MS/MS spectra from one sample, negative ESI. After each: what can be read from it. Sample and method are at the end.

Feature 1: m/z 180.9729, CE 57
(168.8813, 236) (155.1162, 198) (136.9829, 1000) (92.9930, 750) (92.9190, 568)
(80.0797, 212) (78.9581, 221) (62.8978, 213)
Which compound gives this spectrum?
Likely inorganic or metal-containing ion. A better scan would help confirm this. (p = 0.78). Observed at 199 s.

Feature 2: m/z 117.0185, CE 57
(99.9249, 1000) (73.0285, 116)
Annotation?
Ion formula C4H5O4-; adduct and structure open. The spectrum may be mixed. Observed at 196 s.

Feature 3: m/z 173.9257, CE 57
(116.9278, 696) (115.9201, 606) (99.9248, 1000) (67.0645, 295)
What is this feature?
Likely metal adduct ion. (p = 0.86). Observed at 198 s.

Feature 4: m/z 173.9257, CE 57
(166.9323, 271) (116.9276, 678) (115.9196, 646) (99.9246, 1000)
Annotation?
Likely metal adduct ion. (p = 0.86). Observed at 203 s.

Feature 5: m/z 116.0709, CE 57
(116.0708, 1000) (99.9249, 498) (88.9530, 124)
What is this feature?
Ion formula C5H10NO2-; adduct and structure open. A better scan would help confirm this. Observed at 203 s.

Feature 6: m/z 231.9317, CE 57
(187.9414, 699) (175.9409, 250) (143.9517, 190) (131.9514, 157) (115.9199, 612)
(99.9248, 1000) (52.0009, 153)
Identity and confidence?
Likely inorganic or metal-containing ion. (p = 0.80). Observed at 200 s.

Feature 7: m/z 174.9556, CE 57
(174.9561, 130) [CH5O6P2- precursor] (146.9604, 1000) [H5O5P2- loss of CO] (118.9654, 473) (84.0255, 41)
Annotation?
Tentative composition CH5O6P2-. (p = 0.52). Observed at 202 s.
Chance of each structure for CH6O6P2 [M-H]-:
- Medronic acid, O=P(O)(O)CP(=O)(O)O: 0.41
- other: 0.59

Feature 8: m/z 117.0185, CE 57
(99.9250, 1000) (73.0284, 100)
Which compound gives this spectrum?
Tentative composition C4H5O4-. The spectrum may be mixed. Observed at 200 s.

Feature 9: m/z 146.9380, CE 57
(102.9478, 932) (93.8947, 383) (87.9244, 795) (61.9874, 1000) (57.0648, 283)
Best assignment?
Likely inorganic or metal-containing ion. (p = 0.65). Observed at 200 s.

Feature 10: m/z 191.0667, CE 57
(129.0186, 71) [C5H5O4- loss of CH6N2O] (111.0079, 1000) [C5H3O3- loss of CH8N2O2] (102.9479, 54) (87.0079, 472) [C3H3O3- loss of C3H8N2O2] (85.0286, 278) [C4H5O2- loss of C2H6N2O3]
(57.0337, 58) [C3H5O- loss of C3H6N2O4]
What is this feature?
Tentative composition C6H11N2O5-. (p = 0.80) The spectrum may be mixed. Observed at 196 s.

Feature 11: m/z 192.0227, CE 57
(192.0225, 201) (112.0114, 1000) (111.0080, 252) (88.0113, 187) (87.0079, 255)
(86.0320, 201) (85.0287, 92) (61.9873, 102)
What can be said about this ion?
Ion formula C6H7O7-; adduct and structure open. What was isolated is the M+1 isotope of that ion. Observed at 201 s.

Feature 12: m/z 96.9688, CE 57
(96.9688, 106) [CH2ClO3- precursor] (78.9582, 1000) [CClO2- loss of H2O]
What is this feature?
Tentative composition CH2ClO3-. A better scan would help confirm this. (p = 0.79). Observed at 200 s.

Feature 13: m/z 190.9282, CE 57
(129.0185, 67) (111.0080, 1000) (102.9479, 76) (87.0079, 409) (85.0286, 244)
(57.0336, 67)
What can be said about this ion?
Likely inorganic or metal-containing ion. A better scan would help confirm this. (p = 0.78) The spectrum may be mixed. Observed at 199 s.

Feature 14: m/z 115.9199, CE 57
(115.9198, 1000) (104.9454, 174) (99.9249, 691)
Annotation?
Likely inorganic or metal-containing ion. A better scan would help confirm this. (p = 0.78) The spectrum may be mixed. Observed at 202 s.

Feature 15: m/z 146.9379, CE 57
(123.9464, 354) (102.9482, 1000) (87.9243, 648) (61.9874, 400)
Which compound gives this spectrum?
Likely inorganic or metal-containing ion. (p = 0.80). Observed at 195 s.

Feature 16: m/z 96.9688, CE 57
(96.9687, 113) [CH2ClO3- precursor] (78.9581, 1000) [CClO2- loss of H2O]
Which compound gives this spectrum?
Tentative composition CH2ClO3-. A better scan would help confirm this. (p = 0.79). Observed at 196 s.

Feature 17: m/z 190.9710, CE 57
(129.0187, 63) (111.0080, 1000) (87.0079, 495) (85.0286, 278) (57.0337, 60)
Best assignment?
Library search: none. No confident formula. The spectrum may be mixed. Observed at 196 s.

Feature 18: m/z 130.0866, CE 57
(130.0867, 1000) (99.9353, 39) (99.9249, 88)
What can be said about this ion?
Tentative composition C6H12NO2-. A better scan would help confirm this. Observed at 196 s.

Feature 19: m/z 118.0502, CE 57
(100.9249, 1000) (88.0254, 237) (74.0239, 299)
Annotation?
Tentative composition C4H8NO3-. Observed at 203 s.

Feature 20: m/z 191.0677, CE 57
(129.0185, 62) [C5H5O4- loss of CH6N2O] (111.0080, 1000) [C5H3O3- loss of CH8N2O2] (102.9479, 59) (87.0079, 460) [C3H3O3- loss of C3H8N2O2] (85.0286, 251) [C4H5O2- loss of C2H6N2O3]
(57.0337, 62) [C3H5O- loss of C3H6N2O4]
What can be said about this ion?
Tentative composition C6H11N2O5-. (p = 0.80) The spectrum may be mixed. Observed at 201 s.

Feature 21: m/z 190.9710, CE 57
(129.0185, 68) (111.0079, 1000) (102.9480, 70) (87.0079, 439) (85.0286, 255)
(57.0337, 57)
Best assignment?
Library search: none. No confident formula. The spectrum may be mixed. Observed at 201 s.

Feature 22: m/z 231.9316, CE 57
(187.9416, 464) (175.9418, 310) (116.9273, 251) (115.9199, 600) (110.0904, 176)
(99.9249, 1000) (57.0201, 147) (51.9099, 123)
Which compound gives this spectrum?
Likely inorganic or metal-containing ion. (p = 0.80). Observed at 195 s.

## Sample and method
Acquired on: Thermo Q Exactive HF hybrid Orbitrap
Preparation in this study: Drugs (64 mM DMSO stocks) added to BHI at 20 µM; supernatant 20 µL extracted; HILIC (BEH Amide), Q Exactive HF, ESI+ and ESI-, full MS-ddMS2, 60-900 m/z; MS-DIAL.
Treatment: Nizatidine
Material: bacterial growth medium
Dose: 20 µM
Run type: medium control
Medium: Brain Heart Infusion
Title: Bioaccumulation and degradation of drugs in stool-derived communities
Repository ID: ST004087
